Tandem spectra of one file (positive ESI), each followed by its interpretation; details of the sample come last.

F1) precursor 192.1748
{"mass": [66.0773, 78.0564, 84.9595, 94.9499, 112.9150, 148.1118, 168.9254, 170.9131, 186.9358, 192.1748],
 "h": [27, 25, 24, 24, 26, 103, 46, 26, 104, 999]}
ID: Tentative composition C13H22N+. Elutes at 6 s.

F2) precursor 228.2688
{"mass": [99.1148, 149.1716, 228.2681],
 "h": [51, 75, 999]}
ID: Tentative composition C15H34N+. A better scan would help confirm this. Elutes at 153 s.

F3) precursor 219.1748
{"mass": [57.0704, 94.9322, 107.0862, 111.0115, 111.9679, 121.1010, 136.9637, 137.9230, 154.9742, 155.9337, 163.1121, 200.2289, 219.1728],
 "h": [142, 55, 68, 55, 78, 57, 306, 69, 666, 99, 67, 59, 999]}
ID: Tentative composition C15H23O+. A better scan would help confirm this. Elutes at 155 s.

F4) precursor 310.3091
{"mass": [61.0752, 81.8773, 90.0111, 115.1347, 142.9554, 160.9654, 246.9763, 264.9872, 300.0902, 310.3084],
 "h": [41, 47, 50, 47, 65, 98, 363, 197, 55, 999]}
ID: Composition C20H40NO+; not identified further. May be an in-source fragment. Elutes at 213 s.

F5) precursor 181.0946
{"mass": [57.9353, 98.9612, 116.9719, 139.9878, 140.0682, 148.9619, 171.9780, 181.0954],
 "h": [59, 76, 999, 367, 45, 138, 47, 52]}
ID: Tentative composition C7H14N2NaO2+. Some main peaks are unassigned, so the spectrum may be mixed. Elutes at 344 s.

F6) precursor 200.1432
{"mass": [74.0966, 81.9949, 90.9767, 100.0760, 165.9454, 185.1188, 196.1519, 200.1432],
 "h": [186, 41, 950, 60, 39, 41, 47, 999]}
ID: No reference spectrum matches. Formula: undetermined. Elutes at 345 s.

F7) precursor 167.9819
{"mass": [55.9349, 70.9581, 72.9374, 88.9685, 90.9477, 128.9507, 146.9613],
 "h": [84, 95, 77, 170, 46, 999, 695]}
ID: Likely inorganic or metal-containing ion. Confidence 0.80. Elutes at 365 s.

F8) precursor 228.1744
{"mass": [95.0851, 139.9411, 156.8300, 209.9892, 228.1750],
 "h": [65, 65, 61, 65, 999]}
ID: Tentative composition C16H22N+. Elutes at 645 s.

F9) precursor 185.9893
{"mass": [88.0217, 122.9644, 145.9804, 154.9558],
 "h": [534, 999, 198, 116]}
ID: Likely inorganic or metal-containing ion. Confidence 0.80. Elutes at 662 s.

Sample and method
Instrument: Q Exactive
Run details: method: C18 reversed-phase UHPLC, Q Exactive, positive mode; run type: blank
Title: SEED - Rat Cecum
